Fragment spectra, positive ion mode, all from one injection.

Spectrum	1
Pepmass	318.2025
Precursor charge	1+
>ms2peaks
100.0758 ... 182 C5H10NO+
102.0915 ... 78 C5H12NO+
119.1180 ... 129 C5H15N2O+
154.0864 ... 65 C8H12NO2+
182.0814 ... 91
200.0919 ... 999 C9H14NO4+
201.0954 ... 51
201.1235 ... 102
318.2028 ... 319 C14H28N3O5+ (precursor)
Result: C14H28N3O5+; most likely C14H27N3O5 as [M+H]+. No structure assigned. It comes off at 0.6 min.
Candidates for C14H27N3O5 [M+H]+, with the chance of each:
- NCCCCCN(O)C(=O)CCC(=O)NCCCCC(=O)O (in silico) (13%)
- CC(C)C(NC(=O)CCC(=O)N(O)CCCCCN)C(=O)O (in silico) (3%)
- something else (84%)

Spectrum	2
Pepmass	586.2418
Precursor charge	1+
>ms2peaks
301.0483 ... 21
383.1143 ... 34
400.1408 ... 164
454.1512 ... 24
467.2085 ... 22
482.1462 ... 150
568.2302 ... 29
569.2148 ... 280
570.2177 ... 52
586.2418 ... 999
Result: Precursor loses NH3 to 569.2148, H2O to 568.2302. Candidate ion formulas, none certain: C29H36N3O10+ 0.15. It comes off at 0.6 min.

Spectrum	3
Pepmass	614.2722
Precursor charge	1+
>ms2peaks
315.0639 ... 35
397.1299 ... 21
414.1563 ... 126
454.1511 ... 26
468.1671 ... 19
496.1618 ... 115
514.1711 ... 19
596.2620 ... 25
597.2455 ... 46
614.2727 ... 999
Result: Precursor loses NH3 to 597.2455, H2O to 596.2620. Candidate ion formulas, none certain: C31H40N3O10+ 0.25. It comes off at 1.0 min.

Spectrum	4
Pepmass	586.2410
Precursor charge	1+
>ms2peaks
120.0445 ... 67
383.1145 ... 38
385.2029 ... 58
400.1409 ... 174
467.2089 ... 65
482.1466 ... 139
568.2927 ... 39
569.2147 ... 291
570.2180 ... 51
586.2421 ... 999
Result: Precursor loses NH3 to 569.2147. Candidate ion formulas, none certain: C32H37NNaO8+ 0.18; C29H36N3O10+ 0.15. It comes off at 1.0 min.

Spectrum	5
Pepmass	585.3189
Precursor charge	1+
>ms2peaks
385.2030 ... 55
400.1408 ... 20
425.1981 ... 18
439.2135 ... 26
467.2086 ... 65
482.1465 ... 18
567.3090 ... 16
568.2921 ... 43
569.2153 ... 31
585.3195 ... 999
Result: Precursor loses NH3 to 568.2921, H2O to 567.3090. Candidate ion formulas, none certain: C36H42N4NaO2+ 0.08. It comes off at 0.9 min.

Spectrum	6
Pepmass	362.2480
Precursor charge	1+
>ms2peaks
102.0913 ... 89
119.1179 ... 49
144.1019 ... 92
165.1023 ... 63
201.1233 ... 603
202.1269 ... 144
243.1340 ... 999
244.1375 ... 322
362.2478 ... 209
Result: [M+H]+ of C16H32N4O5; best candidate, uncertain: CC(=O)N(O)CCCCCNC(=O)CCC(=O)N(O)CCCCCN. What was isolated is the M+1 isotope of that ion. It comes off at 1.4 min.

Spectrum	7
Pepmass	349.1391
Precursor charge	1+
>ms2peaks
188.0708 ... 564 C11H10NO2+
201.1237 ... 343
202.0867 ... 279 C12H12NO2+
202.1268 ... 409
229.0974 ... 677 C13H13N2O2+
243.1343 ... 363
244.1379 ... 999
276.1233 ... 275 C15H18NO4+ (C2H3NO2 lost)
332.1129 ... 773 C17H18NO6+ (NH3 lost)
349.1393 ... 237 C17H21N2O6+ (precursor)
Result: C17H21N2O6+; most likely C17H20N2O6 as [M+H]+. No structure assigned. It comes off at 0.9 min.

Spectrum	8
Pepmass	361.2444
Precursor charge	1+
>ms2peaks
102.0914 ... 70 C5H12NO+
119.1180 ... 42 C5H15N2O+
144.1020 ... 67 C7H14NO2+
165.1024 ... 50 C9H13N2O+
201.1235 ... 539
243.1341 ... 999 C11H19N2O4+
244.1376 ... 71
361.2448 ... 424 C16H33N4O5+ (precursor)
Result: [M+H]+ of C16H32N4O5, probably CC(=O)N(O)CCCCCNC(=O)CCC(=O)N(O)CCCCCN. It comes off at 1.3 min.
Candidates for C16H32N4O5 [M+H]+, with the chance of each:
- CC(=O)N(O)CCCCCNC(=O)CCC(=O)N(O)CCCCCN (76%)
- something else (24%)

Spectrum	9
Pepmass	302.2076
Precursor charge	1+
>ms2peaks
100.0394 ... 63 C4H6NO2+
102.0915 ... 129 C5H12NO+
119.1180 ... 111 C5H15N2O+
154.0864 ... 50 C8H12NO2+
166.0865 ... 128 C9H12NO2+
184.0970 ... 999 C9H14NO3+
185.1004 ... 54
201.1235 ... 981
284.1972 ... 69 C14H26N3O3+ (H2O lost)
302.2083 ... 109 C14H28N3O4+ (precursor)
Result: Best ion formula, uncertain: C14H28N3O4+. It comes off at 0.6 min.

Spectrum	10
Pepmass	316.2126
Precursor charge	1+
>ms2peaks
142.0866 ... 24 C7H12NO2+
148.0606 ... 39 C5H10NO4+
159.0655 ... 44 C7H11O4+
176.0920 ... 159 C7H14NO4+
216.1234 ... 558 C10H18NO4+
217.1270 ... 30
247.9978 ... 23
260.1497 ... 23 C12H22NO5+ (C4H8 lost)
296.1352 ... 27
316.2123 ... 999 C16H30NO5+ (precursor)
Result: [M+H]+ of C16H29NO5; best candidate, uncertain: COC(=O)CCC(=O)OCCN1C(C)(C)CC(O)CC1(C)C. It comes off at 1.4 min.
Candidates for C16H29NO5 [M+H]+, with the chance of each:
- COC(=O)CCC(=O)OCCN1C(C)(C)CC(O)CC1(C)C (61%)
- C=C(CC(=O)OC)OOCCN1C(C)(C)CC(O)CC1(C)C (6%)
- COC(=O)CCC(=O)OCCN1C(C)(C)CCC(O)C1(C)C (3%)
- something else (30%)

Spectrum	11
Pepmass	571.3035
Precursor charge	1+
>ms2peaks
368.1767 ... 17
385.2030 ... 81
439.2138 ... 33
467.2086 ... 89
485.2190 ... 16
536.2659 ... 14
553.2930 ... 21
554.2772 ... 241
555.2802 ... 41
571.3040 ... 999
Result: Precursor loses NH3 to 554.2772. Candidate ion formulas, none certain: C31H43N2O8+ 0.28. It comes off at 0.7 min.

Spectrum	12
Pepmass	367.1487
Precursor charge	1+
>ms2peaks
144.0810 ... 143 C10H10N+
156.0812 ... 126 C11H10N+
188.0708 ... 576 C11H10NO2+
202.0865 ... 152 C12H12NO2+
229.0975 ... 999 C13H13N2O2+
258.1129 ... 228 C15H16NO3+
276.1236 ... 247 C15H18NO4+ (C2H5NO3 lost)
331.1293 ... 199 C17H19N2O5+ (2 H2O lost)
332.1134 ... 493 C17H18NO6+ (H2O + NH3 lost)
349.1399 ... 286 C17H21N2O6+ (H2O lost)
Result: Likely 1-beta-D-Glucopyranosyl-L-tryptophan, NC(Cc1cn(C2OC(CO)C(O)C(O)C2O)c2ccccc12)C(=O)O or a close isomer (C17H22N2O7, [M+H]+). It comes off at 1.0 min.
Candidates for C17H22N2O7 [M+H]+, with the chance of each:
- Tryptophan 2-C-mannoside, NC(Cc1c(C2OC(CO)C(O)C(O)C2O)[nH]c2ccccc12)C(=O)O (30%)
- 1-beta-D-Glucopyranosyl-L-tryptophan, NC(Cc1cn(C2OC(CO)C(O)C(O)C2O)c2ccccc12)C(=O)O (22%)
- O=C(O)C1Cc2c([nH]c3ccccc23)C(C(O)C(O)C(O)C(O)CO)N1 (3%)
- something else (45%)

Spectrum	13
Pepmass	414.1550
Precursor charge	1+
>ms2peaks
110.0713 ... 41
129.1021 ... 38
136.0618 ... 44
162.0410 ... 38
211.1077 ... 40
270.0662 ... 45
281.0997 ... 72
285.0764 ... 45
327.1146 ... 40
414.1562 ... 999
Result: Unassigned. It comes off at 1.4 min.

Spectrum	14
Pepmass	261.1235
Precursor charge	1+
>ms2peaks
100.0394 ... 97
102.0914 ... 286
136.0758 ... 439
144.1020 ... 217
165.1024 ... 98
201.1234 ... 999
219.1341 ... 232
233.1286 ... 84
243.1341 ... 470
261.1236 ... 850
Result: The ion is C14H17N2O3+. It comes off at 1.5 min.

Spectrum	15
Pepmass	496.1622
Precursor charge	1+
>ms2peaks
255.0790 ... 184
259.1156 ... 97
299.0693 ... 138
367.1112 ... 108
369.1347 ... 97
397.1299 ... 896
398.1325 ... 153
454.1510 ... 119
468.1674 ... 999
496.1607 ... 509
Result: Precursor loses CO to 468.1674, C2H2O to 454.1510. It comes off at 1.1 min.

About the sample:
Source: Streptomyces sp.
Mass spectrometer: Q Exactive
Medium: ISP-2 agar
Material: culture extract
Extract: methanol
Method: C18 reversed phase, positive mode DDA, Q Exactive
Time: 14 days
Title: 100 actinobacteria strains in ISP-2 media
